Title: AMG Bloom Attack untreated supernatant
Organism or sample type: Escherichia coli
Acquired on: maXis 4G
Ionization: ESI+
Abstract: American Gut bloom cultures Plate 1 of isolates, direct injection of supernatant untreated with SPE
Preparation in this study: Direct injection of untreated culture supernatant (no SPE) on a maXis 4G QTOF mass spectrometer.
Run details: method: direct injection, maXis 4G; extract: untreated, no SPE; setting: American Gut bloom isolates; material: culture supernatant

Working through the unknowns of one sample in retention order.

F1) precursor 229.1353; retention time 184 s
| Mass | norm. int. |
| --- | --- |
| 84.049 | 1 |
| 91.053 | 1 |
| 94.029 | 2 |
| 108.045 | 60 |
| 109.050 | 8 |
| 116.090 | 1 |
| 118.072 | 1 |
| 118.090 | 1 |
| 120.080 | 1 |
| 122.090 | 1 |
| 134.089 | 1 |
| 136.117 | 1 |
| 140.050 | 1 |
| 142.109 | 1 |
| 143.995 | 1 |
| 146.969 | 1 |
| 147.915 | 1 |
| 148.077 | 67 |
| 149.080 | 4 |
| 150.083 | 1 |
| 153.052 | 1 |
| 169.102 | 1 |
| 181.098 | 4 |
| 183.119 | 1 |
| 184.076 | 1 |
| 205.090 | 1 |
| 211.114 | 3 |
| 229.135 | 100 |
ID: Composition C14H17N2O+; not identified further. This scan alone may not settle the call.

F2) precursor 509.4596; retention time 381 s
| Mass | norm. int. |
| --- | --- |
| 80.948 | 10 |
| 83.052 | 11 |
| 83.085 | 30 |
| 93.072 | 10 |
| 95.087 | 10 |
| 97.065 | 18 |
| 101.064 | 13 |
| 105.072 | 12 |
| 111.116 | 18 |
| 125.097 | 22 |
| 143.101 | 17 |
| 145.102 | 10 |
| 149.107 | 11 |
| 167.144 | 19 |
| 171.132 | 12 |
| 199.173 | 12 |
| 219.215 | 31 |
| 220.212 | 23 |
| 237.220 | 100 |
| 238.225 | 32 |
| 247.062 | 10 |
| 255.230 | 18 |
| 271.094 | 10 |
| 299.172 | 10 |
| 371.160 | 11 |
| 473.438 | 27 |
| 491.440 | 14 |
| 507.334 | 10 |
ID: Neutral losses: 2 H2O to 473.438. Small ions: 167.144 C11H19O+, 149.107 C9H13N2+, 145.102 C11H13+, 125.097 C8H13O+, 111.116 C8H15+, 83.085 C6H11+.

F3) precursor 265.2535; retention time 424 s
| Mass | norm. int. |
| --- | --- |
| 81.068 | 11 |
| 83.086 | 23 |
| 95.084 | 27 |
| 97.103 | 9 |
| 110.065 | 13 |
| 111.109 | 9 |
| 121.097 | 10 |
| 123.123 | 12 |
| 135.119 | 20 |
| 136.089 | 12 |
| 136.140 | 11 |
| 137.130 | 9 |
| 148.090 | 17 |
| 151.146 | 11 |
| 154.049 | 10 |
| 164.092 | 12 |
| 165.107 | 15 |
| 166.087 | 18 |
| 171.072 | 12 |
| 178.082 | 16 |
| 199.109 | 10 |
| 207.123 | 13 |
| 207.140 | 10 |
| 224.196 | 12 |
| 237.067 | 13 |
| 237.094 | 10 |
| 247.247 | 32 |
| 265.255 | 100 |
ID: Tentative composition C18H33O+. Much of the strong signal is not assigned to this ion.

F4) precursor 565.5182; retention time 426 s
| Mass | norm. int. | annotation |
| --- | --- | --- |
| 79.054 | 6 | C6H7+ |
| 81.069 | 22 | C6H9+ |
| 83.087 | 17 |  |
| 86.106 | 5 |  |
| 93.065 | 5 |  |
| 95.087 | 18 |  |
| 97.066 | 8 |  |
| 97.101 | 21 | C7H13+ |
| 99.120 | 6 |  |
| 101.059 | 5 | C5H9O2+ |
| 109.103 | 4 |  |
| 118.084 | 5 |  |
| 129.093 | 8 |  |
| 135.117 | 11 | C10H15+ |
| 139.108 | 5 |  |
| 141.166 | 5 |  |
| 149.134 | 9 |  |
| 199.168 | 7 |  |
| 213.189 | 6 |  |
| 247.243 | 17 | C18H31+ |
| 248.242 | 5 |  |
| 265.253 | 100 | C18H33O+ |
| 266.258 | 10 |  |
| 283.263 | 8 | C18H35O2+ |
| 284.267 | 11 |  |
| 529.495 | 9 | C36H65O2+ |
| 547.488 | 8 |  |
| 548.522 | 6 |  |
ID: Tentative composition C36H69O4+. This spectrum alone may not be enough to confirm it.

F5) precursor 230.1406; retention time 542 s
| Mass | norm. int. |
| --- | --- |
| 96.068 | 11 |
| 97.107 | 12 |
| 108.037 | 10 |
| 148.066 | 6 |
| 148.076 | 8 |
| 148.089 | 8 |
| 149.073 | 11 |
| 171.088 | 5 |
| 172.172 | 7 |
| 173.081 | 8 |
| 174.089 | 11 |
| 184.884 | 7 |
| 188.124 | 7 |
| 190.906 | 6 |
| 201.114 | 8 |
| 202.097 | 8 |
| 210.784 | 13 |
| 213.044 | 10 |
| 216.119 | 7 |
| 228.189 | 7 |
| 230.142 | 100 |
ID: Tentative composition C12H16N5+. This ion alone may not settle the call.

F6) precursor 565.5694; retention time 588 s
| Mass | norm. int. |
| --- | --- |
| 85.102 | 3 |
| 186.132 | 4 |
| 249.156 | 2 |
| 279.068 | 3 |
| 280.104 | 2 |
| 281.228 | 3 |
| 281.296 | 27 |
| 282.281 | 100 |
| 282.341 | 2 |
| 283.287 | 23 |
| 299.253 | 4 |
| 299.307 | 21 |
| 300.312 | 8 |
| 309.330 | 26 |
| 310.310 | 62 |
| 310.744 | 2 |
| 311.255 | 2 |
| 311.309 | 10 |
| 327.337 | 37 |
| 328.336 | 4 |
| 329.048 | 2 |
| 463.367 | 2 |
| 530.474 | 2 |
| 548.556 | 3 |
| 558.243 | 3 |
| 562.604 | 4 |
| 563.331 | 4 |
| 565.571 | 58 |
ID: Composition C36H73N2O2+; not identified further.

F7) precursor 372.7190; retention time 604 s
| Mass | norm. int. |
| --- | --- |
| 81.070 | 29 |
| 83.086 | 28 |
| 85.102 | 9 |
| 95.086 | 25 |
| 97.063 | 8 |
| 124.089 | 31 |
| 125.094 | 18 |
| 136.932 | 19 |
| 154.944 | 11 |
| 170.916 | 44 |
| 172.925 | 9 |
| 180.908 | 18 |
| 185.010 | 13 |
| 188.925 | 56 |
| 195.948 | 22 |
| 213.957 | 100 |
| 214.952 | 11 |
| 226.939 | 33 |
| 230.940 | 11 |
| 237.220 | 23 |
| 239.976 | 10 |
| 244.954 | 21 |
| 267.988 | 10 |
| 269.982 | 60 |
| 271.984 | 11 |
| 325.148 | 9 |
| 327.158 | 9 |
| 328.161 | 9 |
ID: Small ions: 95.086 C7H11+, 85.102 C6H13+, 83.086 C6H11+, 81.070 C6H9+.

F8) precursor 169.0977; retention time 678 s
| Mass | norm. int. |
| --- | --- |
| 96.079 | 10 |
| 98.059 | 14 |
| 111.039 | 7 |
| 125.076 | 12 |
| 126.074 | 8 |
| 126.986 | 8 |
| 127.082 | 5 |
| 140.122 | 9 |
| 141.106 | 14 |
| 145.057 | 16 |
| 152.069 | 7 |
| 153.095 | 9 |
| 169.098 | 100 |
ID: Tentative composition C8H13N2O2+. This scan alone may not settle the call.

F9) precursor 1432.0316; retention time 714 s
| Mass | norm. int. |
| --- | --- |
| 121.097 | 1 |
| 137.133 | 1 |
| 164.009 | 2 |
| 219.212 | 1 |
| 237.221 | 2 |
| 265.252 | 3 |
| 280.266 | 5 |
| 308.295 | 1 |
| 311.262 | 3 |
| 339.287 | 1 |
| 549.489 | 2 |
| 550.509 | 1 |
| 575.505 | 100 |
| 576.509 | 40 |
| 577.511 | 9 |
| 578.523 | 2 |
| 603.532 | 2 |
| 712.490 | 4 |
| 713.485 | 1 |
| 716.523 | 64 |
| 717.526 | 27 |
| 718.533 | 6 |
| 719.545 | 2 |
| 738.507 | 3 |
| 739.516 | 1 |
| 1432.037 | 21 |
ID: Composition C78H149N2O16P2+; not identified further. This ion alone may not settle the call. Much of the strong signal is not assigned to this ion.
